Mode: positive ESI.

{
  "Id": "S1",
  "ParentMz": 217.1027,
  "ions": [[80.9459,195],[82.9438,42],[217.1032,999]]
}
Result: Likely inorganic or metal-containing ion. This scan alone may not settle the call. Confidence 0.74. tR 832 s.

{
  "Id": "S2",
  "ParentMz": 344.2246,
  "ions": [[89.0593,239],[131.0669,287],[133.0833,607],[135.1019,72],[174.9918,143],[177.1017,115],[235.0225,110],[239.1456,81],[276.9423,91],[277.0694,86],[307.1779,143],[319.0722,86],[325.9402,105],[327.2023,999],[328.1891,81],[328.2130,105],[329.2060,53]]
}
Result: Composition C14H34NO8+; not identified further. This scan alone may not settle the call. Much of the strong signal is not assigned to this ion. tR 844 s.

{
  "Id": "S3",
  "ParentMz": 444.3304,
  "ions": [[87.0401,30],[89.0583,189],[107.0695,25],[121.0626,237],[133.0847,142],[147.0789,87,"C10H11O+"],[163.1143,57],[165.0895,192],[166.0914,30],[177.1115,64],[193.1253,25],[209.1132,96],[228.1416,21],[233.1880,102],[234.2006,23],[277.2123,148],[315.1790,556,"C16H27O6+ (*c1ccc(OCCOCCOCCOCCOCCO)cc1)"],[316.1872,153],[321.2380,54],[423.2359,25],[427.3045,999,"C24H43O6+ (loss of NH3)"],[428.3100,265],[429.3144,20],[444.3313,573,"C24H46NO6+ precursor"]]
}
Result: Likely CC(C)(C)CC(C)(C)c1ccc(OCCOCCOCCOCCOCCO)cc1 (C24H42O6, [M+NH4]+). Class: Benzene and substituted derivatives. Confidence 0.74. tR 825 s.
Chance of each structure for C24H42O6 [M+NH4]+: CC(C)(C)CC(C)(C)c1ccc(OCCOCCOCCOCCOCCO)cc1, p=0.74; CCCCCC(C)(C)c1ccc(OCCOCCOCCOCCOCCO)cc1, p=0.05; something else, p=0.21

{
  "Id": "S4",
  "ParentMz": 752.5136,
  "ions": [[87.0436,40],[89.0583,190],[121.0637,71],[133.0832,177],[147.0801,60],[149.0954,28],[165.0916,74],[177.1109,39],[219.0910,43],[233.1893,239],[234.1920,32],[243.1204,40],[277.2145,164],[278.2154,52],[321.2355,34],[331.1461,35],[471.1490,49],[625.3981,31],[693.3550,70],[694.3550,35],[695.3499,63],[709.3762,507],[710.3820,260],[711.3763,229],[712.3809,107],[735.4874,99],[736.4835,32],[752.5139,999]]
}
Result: Composition C38H74NO13+; not identified further. tR 826 s.

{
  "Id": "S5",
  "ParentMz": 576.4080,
  "ions": [[87.0450,8],[89.0587,54,"C4H9O2+ (*CCOCCO)"],[121.0630,20],[133.0851,68,"C6H13O3+ (*CCOCCOCCO)"],[147.0792,13,"C10H11O+"],[149.0955,7],[165.0889,26],[175.0955,6],[177.1117,30],[209.1157,13,"C12H17O3+"],[221.1376,8],[233.1894,55],[234.1910,11],[253.1413,6],[277.2147,66,"C18H29O2+ (*CCOCCOc1ccc(C(C)(C)CC(C)(C)C)cc1)"],[278.2186,23],[321.2450,8],[447.2582,42,"C22H39O9+ (*c1ccc(OCCOCCOCCOCCOCCOCCOCCOCCO)cc1)"],[448.2556,7],[559.3825,281,"C30H55O9+ (loss of NH3)"],[560.3859,64],[561.3927,15],[576.4084,999,"C30H58NO9+ precursor"]]
}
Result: Likely Anapoe-X-114, CC(C)(C)CC(C)(C)c1ccc(OCCOCCOCCOCCOCCOCCOCCOCCO)cc1 (C30H54O9, [M+NH4]+). Class: Benzene and substituted derivatives. Confidence 0.75. tR 847 s.
Chance of each structure for C30H54O9 [M+NH4]+: Anapoe-X-114, CC(C)(C)CC(C)(C)c1ccc(OCCOCCOCCOCCOCCOCCOCCOCCO)cc1, p=0.75; CCCCCCCCc1ccc(OCCOCCOCCOCCOCCOCCOCCOCCO)cc1, p=0.04; something else, p=0.21

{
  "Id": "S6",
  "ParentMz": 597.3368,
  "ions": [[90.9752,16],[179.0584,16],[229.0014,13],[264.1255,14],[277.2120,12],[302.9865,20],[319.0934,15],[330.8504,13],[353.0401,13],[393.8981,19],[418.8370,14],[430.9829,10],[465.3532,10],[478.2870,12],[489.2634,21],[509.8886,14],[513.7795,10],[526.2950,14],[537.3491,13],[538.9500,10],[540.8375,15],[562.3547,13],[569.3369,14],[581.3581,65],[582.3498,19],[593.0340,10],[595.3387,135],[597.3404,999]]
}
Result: Composition C30H54KO9+; not identified further. This ion alone may not settle the call. tR 843 s.

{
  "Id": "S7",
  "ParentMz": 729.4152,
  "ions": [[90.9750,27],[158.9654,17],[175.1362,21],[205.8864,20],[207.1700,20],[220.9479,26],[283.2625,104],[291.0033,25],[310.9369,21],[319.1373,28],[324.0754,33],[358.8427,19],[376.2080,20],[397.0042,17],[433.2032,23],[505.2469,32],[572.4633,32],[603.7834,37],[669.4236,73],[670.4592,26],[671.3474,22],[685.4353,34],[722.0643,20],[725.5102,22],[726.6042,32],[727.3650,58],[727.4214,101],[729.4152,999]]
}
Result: Composition C36H66KO12+; not identified further. This ion alone may not settle the call. tR 820 s.

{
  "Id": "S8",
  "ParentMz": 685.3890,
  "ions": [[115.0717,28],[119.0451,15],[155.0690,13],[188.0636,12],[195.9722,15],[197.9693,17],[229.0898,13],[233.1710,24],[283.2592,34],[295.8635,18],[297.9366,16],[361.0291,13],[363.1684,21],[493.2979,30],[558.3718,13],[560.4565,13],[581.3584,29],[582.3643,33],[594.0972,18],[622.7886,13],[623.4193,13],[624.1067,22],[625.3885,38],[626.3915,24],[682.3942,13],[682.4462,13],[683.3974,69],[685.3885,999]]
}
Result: Composition C34H62KO11+; not identified further. This ion alone may not settle the call. tR 840 s.

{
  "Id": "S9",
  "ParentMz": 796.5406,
  "ions": [[89.0583,225,"C4H9O2+"],[121.0675,58],[129.9800,24],[131.0359,27],[131.0695,34,"C6H11O3+"],[133.0841,200,"C6H13O3+"],[147.0770,34],[149.0963,33,"C10H13O+"],[177.1130,103],[209.1151,35,"C12H17O3+"],[211.1315,29,"C12H19O3+"],[233.1898,219],[234.1889,38],[257.1389,26,"C13H21O5+"],[260.1935,26],[275.2398,26],[277.2153,323,"C18H29O2+"],[278.2188,59],[347.1685,35,"C16H27O8+"],[523.2696,28,"C24H43O12+"],[595.3258,35,"C28H51O13+"],[625.3839,62],[669.4225,135],[670.4228,41],[779.4109,24],[779.5203,102],[780.5168,57],[796.5411,999,"C40H78NO14+ precursor"]]
}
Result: Composition C40H78NO14+; not identified further. This scan alone may not settle the call. Confidence 0.95. tR 828 s.

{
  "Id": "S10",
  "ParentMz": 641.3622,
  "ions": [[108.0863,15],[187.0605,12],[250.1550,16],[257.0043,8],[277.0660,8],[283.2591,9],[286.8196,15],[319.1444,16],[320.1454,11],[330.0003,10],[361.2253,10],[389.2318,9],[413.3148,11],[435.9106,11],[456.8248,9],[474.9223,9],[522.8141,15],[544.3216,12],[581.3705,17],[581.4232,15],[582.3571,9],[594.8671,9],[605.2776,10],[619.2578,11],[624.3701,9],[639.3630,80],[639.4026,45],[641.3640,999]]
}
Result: Ion formula probably C32H58KO10+. This ion alone may not settle the call. tR 839 s.

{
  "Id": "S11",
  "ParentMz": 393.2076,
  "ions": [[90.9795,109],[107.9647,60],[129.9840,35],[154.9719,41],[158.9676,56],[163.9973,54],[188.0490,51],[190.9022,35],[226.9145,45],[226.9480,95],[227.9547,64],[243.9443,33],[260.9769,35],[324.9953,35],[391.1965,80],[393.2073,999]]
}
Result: Ion formula probably C16H34NaO9+. This ion alone may not settle the call. tR 846 s.

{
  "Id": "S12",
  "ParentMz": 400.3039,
  "ions": [[87.0440,22],[89.0586,73],[121.0638,138],[133.0842,71],[165.0899,108],[184.8891,23],[209.1008,22],[227.1268,33],[233.1896,39],[271.1107,28],[271.1538,962,"C14H23O5+"],[272.1562,152],[304.1860,23],[359.1905,20],[361.2323,65],[381.7232,21],[383.2774,999,"C22H39O5+ (loss of NH3)"],[384.2855,157],[385.2847,35],[388.2350,21],[392.7445,23],[393.2038,23],[398.2888,27],[398.3275,21],[400.3026,472,"C22H42NO5+ precursor"]]
}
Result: [M+NH4]+ of C22H38O5; best candidate, uncertain: Triton X-45(n=4), CC(C)(C)CC(C)(C)c1ccc(OCCOCCOCCOCCO)cc1. Class: Benzene and substituted derivatives. Confidence 0.67. tR 830 s.
Chance of each structure for C22H38O5 [M+NH4]+: Triton X-45(n=4), CC(C)(C)CC(C)(C)c1ccc(OCCOCCOCCOCCO)cc1, p=0.67; CCCCCC(C)(C)c1ccc(OCCOCCOCCOCCO)cc1, p=0.03; something else, p=0.30

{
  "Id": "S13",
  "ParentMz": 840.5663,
  "ions": [[87.0421,15],[89.0584,78,"C4H9O2+"],[121.0643,28],[133.0854,106,"C6H13O3+"],[165.0857,38],[175.0932,22],[177.1061,44],[193.1238,30],[211.1316,15,"C12H19O3+"],[227.0417,20],[231.1818,15],[233.1880,60],[234.1989,16],[277.1277,23,"C12H21O7+"],[277.2135,106,"C18H29O2+"],[308.9986,15],[566.0450,15],[669.4174,90],[669.5073,14,"C35H73O11+"],[670.4174,41],[713.4521,25],[714.4418,17],[734.1843,24],[785.7573,14],[823.5336,89,"C42H79O15+ (loss of NH3)"],[823.5984,25],[824.5564,19],[840.5671,999,"C42H82NO15+ precursor"]]
}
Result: Composition C42H82NO15+; not identified further. This scan alone may not settle the call. Confidence 0.91. tR 833 s.

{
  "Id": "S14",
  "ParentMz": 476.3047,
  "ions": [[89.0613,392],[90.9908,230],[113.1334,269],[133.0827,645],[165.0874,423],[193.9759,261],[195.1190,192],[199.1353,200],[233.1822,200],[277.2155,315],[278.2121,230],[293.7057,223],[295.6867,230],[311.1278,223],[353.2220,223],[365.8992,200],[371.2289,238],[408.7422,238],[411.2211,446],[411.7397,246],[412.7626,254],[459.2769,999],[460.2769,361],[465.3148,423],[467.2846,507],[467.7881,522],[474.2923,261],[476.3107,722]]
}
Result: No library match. Formula: undetermined. Neutral losses: NH3 to 459.2769. Low-mass fragments fit 113.1334 C8H17+. tR 840 s.

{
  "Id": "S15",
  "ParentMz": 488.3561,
  "ions": [[89.0581,266],[90.0593,20],[121.0629,151],[133.0850,247],[134.0894,22],[135.0789,31],[147.0785,96,"C10H11O+"],[165.0885,160],[166.0944,27],[171.0628,24],[177.1125,78],[191.1081,32],[209.1185,70],[233.1875,278],[234.1950,66],[253.1430,21],[271.1487,38],[277.2136,209],[278.2215,45],[321.2463,36],[359.2065,329,"C18H31O7+ (*c1ccc(OCCOCCOCCOCCOCCOCCO)cc1)"],[360.2083,59],[471.3289,982,"C26H47O7+ (loss of NH3)"],[471.3929,23],[472.3342,167],[473.3394,38],[488.3559,999,"C26H50NO7+ precursor"]]
}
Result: Likely CC(C)(C)CC(C)(C)c1ccc(OCCOCCOCCOCCOCCOCCO)cc1 (C26H46O7, [M+NH4]+). Class: Benzene and substituted derivatives. Confidence 0.76. tR 823 s.
Chance of each structure for C26H46O7 [M+NH4]+: CC(C)(C)CC(C)(C)c1ccc(OCCOCCOCCOCCOCCOCCO)cc1, p=0.76; something else, p=0.24

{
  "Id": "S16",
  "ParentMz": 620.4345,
  "ions": [[89.0583,43,"C4H9O2+"],[121.0636,17],[131.0668,6],[133.0844,56,"C6H13O3+"],[147.0794,12,"C10H11O+"],[149.0965,8],[165.0872,18],[175.0961,6],[177.1113,24],[209.1151,9,"C12H17O3+"],[211.1289,5],[221.1367,10,"C10H21O5+"],[233.1890,50],[234.1922,10],[259.2008,5],[277.2134,64,"C18H29O2+"],[278.2169,9],[321.2379,14],[491.2844,22,"C24H43O10+"],[492.2898,5],[603.4071,204,"C32H59O10+ (loss of NH3)"],[604.4103,59],[605.4119,13],[618.4166,5],[620.4348,999,"C32H62NO10+ precursor"]]
}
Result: [M+NH4]+ of C32H58O10; best candidate, uncertain: Igepal CA, CC(C)(C)CC(C)(C)c1ccc(OCCOCCOCCOCCOCCOCCOCCOCCOCCO)cc1. Class: Benzene and substituted derivatives. Confidence 0.60. tR 848 s.
Chance of each structure for C32H58O10 [M+NH4]+: Igepal CA, CC(C)(C)CC(C)(C)c1ccc(OCCOCCOCCOCCOCCOCCOCCOCCOCCO)cc1, p=0.60; CCCCCCCCc1ccc(OCCOCCOCCOCCOCCOCCOCCOCCOCCO)cc1, p=0.13; something else, p=0.27

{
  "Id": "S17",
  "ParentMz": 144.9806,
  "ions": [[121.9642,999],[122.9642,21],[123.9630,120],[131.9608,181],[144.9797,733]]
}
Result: Likely inorganic or metal-containing ion. This scan alone may not settle the call. Confidence 0.77. tR 841 s.

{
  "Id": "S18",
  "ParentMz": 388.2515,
  "ions": [[89.0597,88,"C4H9O2+ (*CCOCCO)"],[90.0631,95],[158.9733,114],[177.1033,92],[184.8831,66],[226.9576,88],[241.1480,125],[250.9698,73],[371.1920,107],[371.2249,999,"C16H35O9+ (loss of NH3)"],[372.2240,154,"C15H34NO9+ (loss of CH4)"],[386.1998,48],[386.2977,77],[388.2537,202,"C16H38NO9+ precursor"]]
}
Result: Likely Octaethylene glycol, OCCOCCOCCOCCOCCOCCOCCOCCO (C16H34O9, [M+NH4]+). Class: Organooxygen compounds. This scan alone may not settle the call. Confidence 0.85. tR 821 s.
Chance of each structure for C16H34O9 [M+NH4]+: Octaethylene glycol, OCCOCCOCCOCCOCCOCCOCCOCCO, p=0.85; something else, p=0.15

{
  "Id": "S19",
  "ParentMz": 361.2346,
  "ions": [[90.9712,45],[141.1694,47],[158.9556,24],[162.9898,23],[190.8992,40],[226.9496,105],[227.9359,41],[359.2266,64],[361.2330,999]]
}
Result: Ion formula probably C20H34NaO4+. This scan alone may not settle the call. tR 843 s.

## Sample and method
Instrument: maXis 4G
Study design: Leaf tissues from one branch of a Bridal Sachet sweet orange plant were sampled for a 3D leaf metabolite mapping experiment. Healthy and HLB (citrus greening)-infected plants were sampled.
Run details: run type: blank
Data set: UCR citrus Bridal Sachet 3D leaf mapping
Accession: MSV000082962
